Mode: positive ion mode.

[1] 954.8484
[341.3042,1] C21H41O3+
[605.5484,7] C39H73O4+
[607.5629,7] C39H75O4+
[627.5332,2] C41H71O4+
[633.5792,7] C41H77O4+
[653.5475,17] C43H73O4+
[655.5623,5] C43H75O4+
[921.8127,8] C60H107NO5+•
[937.8133,33]
[954.8447,100] C61H112NO6+ precursor
What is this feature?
The ion is C61H112NO6+. Likely class: Glycerolipids. Retention 10.7 min.

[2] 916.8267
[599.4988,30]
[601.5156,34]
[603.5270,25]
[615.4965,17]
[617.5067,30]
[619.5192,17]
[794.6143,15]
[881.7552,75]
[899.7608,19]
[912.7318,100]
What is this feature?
Tentative composition C58H110NO6+. Retention 9.3 min.

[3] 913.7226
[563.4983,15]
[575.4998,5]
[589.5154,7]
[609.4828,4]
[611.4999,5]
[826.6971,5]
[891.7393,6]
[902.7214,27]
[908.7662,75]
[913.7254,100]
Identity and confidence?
Tentative composition C58H98NaO6+. Retention 10.1 min.

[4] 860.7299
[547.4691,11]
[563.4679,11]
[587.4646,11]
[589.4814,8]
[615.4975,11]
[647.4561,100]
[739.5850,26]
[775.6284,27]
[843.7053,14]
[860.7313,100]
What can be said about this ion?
Tentative composition C53H98NO7+. This scan alone may not settle the call. Retention 9.0 min.

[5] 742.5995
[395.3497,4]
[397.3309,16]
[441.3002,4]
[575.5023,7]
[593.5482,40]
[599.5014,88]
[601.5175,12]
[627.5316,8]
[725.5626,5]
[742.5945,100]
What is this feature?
Ranked ion formulas (unconfirmed): C46H80NO6+, score 0.18. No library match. Retention 8.6 min.

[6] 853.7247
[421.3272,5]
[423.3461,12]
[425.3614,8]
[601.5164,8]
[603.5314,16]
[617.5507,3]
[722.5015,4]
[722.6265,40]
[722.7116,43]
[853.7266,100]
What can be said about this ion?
Tentative composition C55H97O6+. This scan alone may not settle the call. Retention 9.1 min.

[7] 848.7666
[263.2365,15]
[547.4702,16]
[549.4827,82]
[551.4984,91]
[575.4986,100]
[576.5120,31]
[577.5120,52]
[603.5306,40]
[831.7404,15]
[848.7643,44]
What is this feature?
Tentative composition C53H102NO6+. Another ion of the same compound would help confirm this. Retention 10.3 min.

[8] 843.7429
[561.5206,4]
[563.5420,2]
[565.5114,3]
[587.5408,10]
[591.5330,51]
[592.5339,67]
[631.5613,100] C39H76NaO4+
[843.7473,97] C52H100NaO6+ precursor
Identity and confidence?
Tentative composition C52H100NaO6+. This scan alone may not settle the call. Retention 10.7 min.

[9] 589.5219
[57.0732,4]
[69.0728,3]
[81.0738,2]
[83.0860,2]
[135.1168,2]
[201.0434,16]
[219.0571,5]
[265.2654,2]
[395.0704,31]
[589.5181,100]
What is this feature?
Small ions: 135.1168 C10H15+, 83.0860 C6H11+. No confident formula. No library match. Retention 10.7 min.

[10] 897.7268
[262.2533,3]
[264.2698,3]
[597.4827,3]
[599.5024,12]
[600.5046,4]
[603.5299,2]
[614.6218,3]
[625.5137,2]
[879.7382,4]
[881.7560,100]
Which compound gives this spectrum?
Tentative composition C55H102KO6+. Another ion of the same compound would help confirm this. Retention 10.6 min.

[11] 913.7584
[575.5016,33] C37H67O4+
[577.5173,19] C37H69O4+
[589.5179,56] C38H69O4+
[591.5339,100] C38H71O4+
[593.5487,58] C38H73O4+
[603.5329,86] C39H71O4+
[605.5464,17] C41H74K+
[617.5496,49] C40H73O4+
[619.5654,4]
[890.8165,16]
What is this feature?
Tentative composition C56H106KO6+. Retention 10.7 min.

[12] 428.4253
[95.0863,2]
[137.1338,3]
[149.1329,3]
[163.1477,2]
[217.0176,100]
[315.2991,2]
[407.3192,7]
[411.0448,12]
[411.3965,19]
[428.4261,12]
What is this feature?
The ion is C30H54N+. This scan alone may not settle the call. Much of the strong signal is not assigned to this ion. Retention 8.5 min.

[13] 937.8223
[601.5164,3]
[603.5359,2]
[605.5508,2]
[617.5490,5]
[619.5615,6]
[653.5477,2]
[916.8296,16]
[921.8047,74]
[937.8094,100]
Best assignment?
Tentative composition C61H109O6+. Another ion of the same compound would help confirm this. Retention 10.7 min.

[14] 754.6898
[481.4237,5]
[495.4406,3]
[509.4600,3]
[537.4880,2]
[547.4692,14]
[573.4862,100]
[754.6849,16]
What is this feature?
The ion is C46H92NO6+. Much of the strong signal is not assigned to this ion. Retention 9.9 min.

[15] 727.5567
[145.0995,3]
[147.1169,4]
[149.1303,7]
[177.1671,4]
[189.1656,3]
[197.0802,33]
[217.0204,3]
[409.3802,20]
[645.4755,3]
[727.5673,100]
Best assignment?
Small ions: 147.1169 C11H15+. No confident formula. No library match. Retention 9.9 min.

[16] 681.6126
[339.2898,37] C21H39O3+
[341.3053,39] C21H41O3+
[381.2999,51] C23H41O4+
[382.3028,56]
[409.3312,11] C25H45O4+
[410.3348,16]
[576.5048,25]
[604.5365,26]
[605.5493,100] C39H73O4+
[640.5854,13] C39H78NO5+
Which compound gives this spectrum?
Tentative composition C41H81N2O5+. Retention 8.4 min.

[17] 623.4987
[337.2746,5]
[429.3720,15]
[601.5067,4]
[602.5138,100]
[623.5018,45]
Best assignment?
Likely inorganic or metal-containing ion. Retention 8.9 min.

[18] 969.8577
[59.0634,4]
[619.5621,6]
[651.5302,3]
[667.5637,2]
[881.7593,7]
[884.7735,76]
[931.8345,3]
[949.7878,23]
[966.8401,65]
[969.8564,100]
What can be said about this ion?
Tentative composition C62H114NO6+. The selected precursor is its M+1 isotope peak. Retention 10.7 min.

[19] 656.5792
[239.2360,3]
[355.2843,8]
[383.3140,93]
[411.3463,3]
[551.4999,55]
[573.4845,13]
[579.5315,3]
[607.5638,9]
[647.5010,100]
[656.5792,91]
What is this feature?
The ion is C39H78NO6+. Retention 8.8 min.

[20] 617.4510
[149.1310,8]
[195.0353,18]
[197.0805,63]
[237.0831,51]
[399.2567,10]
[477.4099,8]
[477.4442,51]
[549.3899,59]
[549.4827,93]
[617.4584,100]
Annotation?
Neutral losses: C5H8 to 549.3899. No confident formula. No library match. Retention 9.5 min.

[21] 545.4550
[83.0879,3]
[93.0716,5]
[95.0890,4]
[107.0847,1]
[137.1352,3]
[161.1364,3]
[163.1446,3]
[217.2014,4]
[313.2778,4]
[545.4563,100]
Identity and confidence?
No confident formula. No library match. Retention 10.0 min.

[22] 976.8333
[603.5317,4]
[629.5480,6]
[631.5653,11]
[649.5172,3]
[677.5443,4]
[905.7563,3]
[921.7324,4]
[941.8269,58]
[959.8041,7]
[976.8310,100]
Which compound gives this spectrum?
The ion is C63H110NO6+. Retention 10.5 min.

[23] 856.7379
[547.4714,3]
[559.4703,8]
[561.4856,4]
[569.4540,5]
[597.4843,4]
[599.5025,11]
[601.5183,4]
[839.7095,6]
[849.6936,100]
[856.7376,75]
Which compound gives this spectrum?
The ion is C54H98NO6+. Much of the strong signal is not assigned to this ion. Retention 9.9 min.

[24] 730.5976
[409.3309,8] C25H45O4+
[457.3309,5] C29H45O4+
[580.5381,26]
[625.5131,5]
[635.4944,5]
[645.5388,11]
[681.5858,28]
[681.6656,12]
[695.5568,100] C45H75O5+
[730.5870,98]
Which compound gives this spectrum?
Tentative composition C45H80NO6+. Retention 8.4 min.

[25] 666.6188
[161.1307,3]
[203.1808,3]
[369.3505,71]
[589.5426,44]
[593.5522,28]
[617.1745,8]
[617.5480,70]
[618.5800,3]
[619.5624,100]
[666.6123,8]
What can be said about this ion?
The ion is C45H80NO2+. Retention 10.7 min.

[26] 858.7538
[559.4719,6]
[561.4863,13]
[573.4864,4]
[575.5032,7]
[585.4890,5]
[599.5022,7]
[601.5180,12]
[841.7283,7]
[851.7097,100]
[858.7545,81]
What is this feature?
The ion is C54H100NO6+. Retention 10.1 min.

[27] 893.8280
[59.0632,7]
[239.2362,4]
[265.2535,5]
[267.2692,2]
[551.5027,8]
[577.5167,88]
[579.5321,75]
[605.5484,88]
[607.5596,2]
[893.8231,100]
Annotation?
Tentative composition C56H110NO6+. Retention 10.7 min.

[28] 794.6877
[264.2685,12] C18H34N+
[383.3149,6] C23H43O4+
[614.6207,5] C42H80NO+
[623.5012,2]
[632.6304,3] C42H82NO2+
[653.5464,6]
[654.5670,2] C39H76NO6+
[692.5825,3] C42H78NO6+
[728.5825,16]
[794.6831,100] C48H92NO7+ precursor
Which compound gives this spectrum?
Tentative composition C48H92NO7+. Retention 8.4 min.

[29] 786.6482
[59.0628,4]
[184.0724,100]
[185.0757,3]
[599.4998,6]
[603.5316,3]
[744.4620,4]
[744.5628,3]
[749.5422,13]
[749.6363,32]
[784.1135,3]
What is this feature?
Tentative composition C44H89N3O6P+. Retention 8.9 min.

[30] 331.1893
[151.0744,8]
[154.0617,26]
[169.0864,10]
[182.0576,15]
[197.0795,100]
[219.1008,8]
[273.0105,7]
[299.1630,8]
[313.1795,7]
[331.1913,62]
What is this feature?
C20H27O4+; most likely C20H26O4 as [M+H]+. No structure assigned. Retention 9.5 min.

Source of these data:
Organism or sample type: Rattus norvegicus
Study design: Rats received bilateral rotator cuff tears of the supraspinatus muscle. Muscle lipidomes were profiled at 0, 10, 30 and 60 days after surgery to follow changes over time.
Preparation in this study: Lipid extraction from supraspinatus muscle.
Run details: health: rotator cuff tear; setting: left shoulder; material: supraspinatus muscle; time: 60 days after surgery
Study: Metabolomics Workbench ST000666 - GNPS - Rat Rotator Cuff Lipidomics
